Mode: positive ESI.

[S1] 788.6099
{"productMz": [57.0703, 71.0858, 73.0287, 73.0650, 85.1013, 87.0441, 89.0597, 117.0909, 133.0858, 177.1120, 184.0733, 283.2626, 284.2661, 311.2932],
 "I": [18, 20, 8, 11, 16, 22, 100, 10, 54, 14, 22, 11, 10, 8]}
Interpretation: Tentatively CCCCCCCCCCCCCCCCOCCOCCOCCOCCOCCOCCOCCOCCOCCOCCOCCOCCO or a related isomer (C40H82O13, [M+NH4]+). Class: Organooxygen compounds. Confidence 0.53. tR 8.3 min.
Possible structures for C40H82O13 [M+NH4]+ (probability): CCCCCCCCCCCCCCCCOCCOCCOCCOCCOCCOCCOCCOCCOCCOCCOCCOCCO, p=53%; CCCCCCCCCCCCC(CC)COCCOCCOCCOCCOCCOCCOCCOCCOCCOCCOCCOCCO, p=3%; other, p=44%
Assigned peaks: 311.2932 C20H39O2+; 283.2626 C18H35O2+; 184.0733 C9H12O4+•; 177.1120 C8H17O4+; 117.0909 C6H13O2+; 89.0597 C4H9O2+; 87.0441 C4H7O2+; 85.1013 C6H13+; 73.0650 C4H9O+; 73.0287 C3H5O2+; 71.0858 C5H11+; 57.0703 C4H9+

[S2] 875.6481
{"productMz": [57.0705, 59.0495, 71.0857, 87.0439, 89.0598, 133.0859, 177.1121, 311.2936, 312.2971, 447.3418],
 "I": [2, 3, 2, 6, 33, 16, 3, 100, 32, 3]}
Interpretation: Best ion formula, uncertain: C44H92NO15+. The selected precursor is its M+1 isotope peak. Confidence 0.73. tR 8.5 min.

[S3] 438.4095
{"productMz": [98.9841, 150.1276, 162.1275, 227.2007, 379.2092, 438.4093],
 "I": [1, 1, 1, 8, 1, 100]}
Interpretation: By mass alone: 162.1275 C11H16N+, 150.1276 C10H16N+. Formula: undetermined. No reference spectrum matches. tR 8.8 min.

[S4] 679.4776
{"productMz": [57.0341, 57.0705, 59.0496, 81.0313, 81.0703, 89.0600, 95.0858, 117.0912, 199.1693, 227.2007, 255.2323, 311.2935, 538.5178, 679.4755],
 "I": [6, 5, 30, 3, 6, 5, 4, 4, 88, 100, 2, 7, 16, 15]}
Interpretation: Ranked ion formulas (unconfirmed): C39H67O9+ (88% of fragment height). Top candidate: [M+H]+ of C39H66O9. Under C39H67O9+: fragment formulas: 311.2935 C20H39O2+, 227.2007 C14H27O2+, 199.1693 C12H23O2+, 117.0912 C6H13O2+, 95.0858 C7H11+, 81.0703 C6H9+, 59.0496 C3H7O+, 57.0705 C4H9+, 57.0341 C3H5O+. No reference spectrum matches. tR 9.0 min.

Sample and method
Source: Homo sapiens
MS platform: Q Exactive
Study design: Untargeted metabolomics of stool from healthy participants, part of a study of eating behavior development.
Method: C18 RP-UHPLC, Q Exactive, positive mode
Material: stool
Extract: ethanol-water (9:1)
Clinical group: healthy
Dataset: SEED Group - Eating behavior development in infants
Keywords: Metabolomics
